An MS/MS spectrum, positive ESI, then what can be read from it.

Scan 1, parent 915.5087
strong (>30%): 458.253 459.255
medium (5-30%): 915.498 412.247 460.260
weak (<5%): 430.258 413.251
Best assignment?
Tentatively CC(C(=O)O)N1Cc2c(cc(O)c3c2OC2(C3)C(C)CCC3C(C)(C)C(O)CCC32C)C1=O or a related isomer (C26H35NO6, [2M+H]+). Another ion of the same compound would help confirm this. Retention 349 s.
Peak assignments: 412.247 C25H34NO4+; 430.258 C25H36NO5+; 458.253 C26H36NO6+; 915.498 C52H71N2O12+ (precursor)

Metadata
Organism: Stachybotrys
Instrument: Xevo G2 Q-Tof
Treatment: alanine
Project: Stachybotrys at
Accession: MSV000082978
